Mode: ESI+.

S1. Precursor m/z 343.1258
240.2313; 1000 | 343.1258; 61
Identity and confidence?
The ion is C16H20N2NaO5+. This ion alone may not settle the call. Much of the strong signal is not assigned to this ion. The spectrum may be mixed. Retention time: 3.3 min. Collision energy 35.

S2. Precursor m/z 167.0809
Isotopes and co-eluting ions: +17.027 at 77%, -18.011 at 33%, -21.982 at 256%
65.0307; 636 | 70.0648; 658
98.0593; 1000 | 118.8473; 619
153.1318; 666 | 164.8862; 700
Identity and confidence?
C8H11N2O2+; most likely C8H10N2O2 as [M+H]+. No structure assigned. Much of the strong signal is not assigned to this ion. Retention time: 3.4 min. Collision energy 35.

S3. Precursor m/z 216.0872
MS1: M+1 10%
53.0383; 62 C4H5+ | 81.0331; 1000 C5H5O+
216.0872; 100 C10H10N5O+ (precursor)
Annotation?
Tentatively kinetin, c1coc(CNc2[nH]cnc3ncnc2-3)c1 or a related isomer (C10H9N5O, [M+H]+). Retention time: 2.8 min. Collision energy 35.
Candidates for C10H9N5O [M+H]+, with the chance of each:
  kinetin, c1coc(CNc2[nH]cnc3ncnc2-3)c1, p=48%
  N-(furan-2-ylmethyl)-1H-pyrazolo[5,4-d]pyrimidin-4-amine, c1coc(CN=c2ncnc3[nH][nH]cc2-3)c1, p=14%
  N-(furan-2-ylmethyl)-3,5-dihydropurin-6-imine, C1=NC(=NCc2ccco2)C2N=CN=C2N1, p=5%
  something else, p=33%

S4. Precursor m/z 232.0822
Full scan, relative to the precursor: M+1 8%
53.0383; 59 C4H5+ | 81.0331; 1000 C5H5O+
232.0820; 74 C10H10N5O2+ (precursor)
What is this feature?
C10H10N5O2+; most likely C10H9N5O2 as [M+H]+. No structure assigned. Retention time: 3.2 min. Collision energy 35.

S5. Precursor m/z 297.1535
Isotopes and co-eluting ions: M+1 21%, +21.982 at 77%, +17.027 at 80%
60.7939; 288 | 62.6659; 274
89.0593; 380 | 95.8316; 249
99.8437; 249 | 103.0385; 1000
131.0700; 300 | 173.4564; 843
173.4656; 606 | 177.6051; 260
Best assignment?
The ion is C12H25O8+. Much of the strong signal is not assigned to this ion. Retention time: 3.4 min. Collision energy 35.

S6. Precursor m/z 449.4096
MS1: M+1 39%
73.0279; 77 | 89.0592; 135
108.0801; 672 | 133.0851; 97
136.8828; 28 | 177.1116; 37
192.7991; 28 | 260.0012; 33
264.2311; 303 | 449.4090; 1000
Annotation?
No confident match or formula. Retention time: 2.8 min. Collision energy 35.

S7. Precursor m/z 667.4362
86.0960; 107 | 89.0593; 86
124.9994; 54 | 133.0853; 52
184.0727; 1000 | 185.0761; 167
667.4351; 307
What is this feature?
A weak lead: PC 25:1;O2, C33H64NO10P, [M+H]+. What was isolated is the M+1 isotope of that ion. The spectrum may be mixed. Retention time: 3.0 min. Collision energy 35.

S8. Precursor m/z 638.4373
86.0960; 77 C5H12N+ | 87.0437; 41 C4H7O2+
89.0592; 286 | 124.9992; 79 C2H6O4P+
133.0853; 122 | 177.1112; 80
184.0725; 1000 C5H15NO4P+ | 638.4376; 217 C32H65NO9P+ (precursor)
Best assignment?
A weak lead: PC O-24:1;O2, C32H64NO9P, [M+H]+. The spectrum may be mixed. Retention time: 3.1 min. Collision energy 35.

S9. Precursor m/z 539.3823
73.0282; 279 C3H5O2+ | 89.0592; 917
121.8937; 212 | 133.0853; 503
155.0095; 302 | 177.1114; 441
231.2747; 216 | 367.3203; 1000 C26H41N+•
369.4016; 265
Annotation?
Ion formula probably C33H51N2O4+. The spectrum may be mixed. Retention time: 3.6 min. Collision energy 35.

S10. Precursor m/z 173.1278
58.9066; 72 | 70.0648; 133 C4H8N+
96.0481; 74 | 107.0717; 71
114.0908; 1000 C6H12NO+ | 141.1103; 62
Which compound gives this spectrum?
C8H17N2O2+; most likely C8H16N2O2 as [M+H]+. No structure assigned. The spectrum may be mixed. Retention time: 2.9 min. Collision energy 35.

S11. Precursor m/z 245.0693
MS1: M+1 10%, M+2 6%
70.0284; 178 C3H4NO+ | 88.0388; 78 C3H6NO2+
99.0006; 103 C3H3N2S+ | 116.0272; 123 C3H6N3S+
125.0037; 94 | 126.0115; 1000 C4H4N3S+
144.0220; 678 C4H6N3OS+ | 198.0324; 100 C7H8N3O2S+
227.0588; 100 C8H11N4O2S+ | 245.0693; 107 C8H13N4O3S+ (precursor)
Which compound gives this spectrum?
Tentatively CON=C(C(=O)NCCO)c1csc(N)n1 (C8H12N4O3S, [M+H]+). Retention time: 2.8 min. Collision energy 35.
Candidates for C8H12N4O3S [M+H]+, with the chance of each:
  CON=C(C(=O)NCCO)c1csc(N)n1, p=56%
  something else, p=44%

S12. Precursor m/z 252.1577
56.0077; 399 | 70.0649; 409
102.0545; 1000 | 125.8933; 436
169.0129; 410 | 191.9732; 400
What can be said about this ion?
Ion formula probably C14H22NO3+. A better scan would help confirm this. Much of the strong signal is not assigned to this ion. Retention time: 2.8 min. Collision energy 35.

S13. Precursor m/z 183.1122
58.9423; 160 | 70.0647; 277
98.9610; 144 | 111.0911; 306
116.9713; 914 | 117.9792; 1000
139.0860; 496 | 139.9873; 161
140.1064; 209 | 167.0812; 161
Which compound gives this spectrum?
No confident match or formula. The spectrum may be mixed. Retention time: 2.9 min. Collision energy 35.

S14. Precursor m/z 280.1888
63.9007; 149 | 67.9043; 159
69.8947; 141 | 71.0038; 183
84.0441; 179 C4H6NO+ | 124.0750; 1000 C7H10NO+
152.0699; 525 C8H10NO2+ | 220.0593; 413
262.1784; 204 C16H24NO2+
Annotation?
C16H26NO3+; most likely C16H25NO3 as [M+H]+. No structure assigned. A better scan would help confirm this. Retention time: 2.8 min. Collision energy 35.

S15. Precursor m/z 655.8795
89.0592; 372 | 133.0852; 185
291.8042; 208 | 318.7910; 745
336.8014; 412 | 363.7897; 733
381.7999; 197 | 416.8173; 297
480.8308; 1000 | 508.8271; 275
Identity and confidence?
Likely inorganic or metal-containing ion. Retention time: 3.5 min. Collision energy 35.

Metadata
Organism or sample type: Homo sapiens
Mass spectrometer: Obitrap ID-X Tribrid
Sample metadata: method: HILIC, positive ESI, metabolomics; decomposition stage: Fresh; material: tibial bone; clinical group: deceased body donor; time: 2-10 days (fresh, pre-placement)
Project: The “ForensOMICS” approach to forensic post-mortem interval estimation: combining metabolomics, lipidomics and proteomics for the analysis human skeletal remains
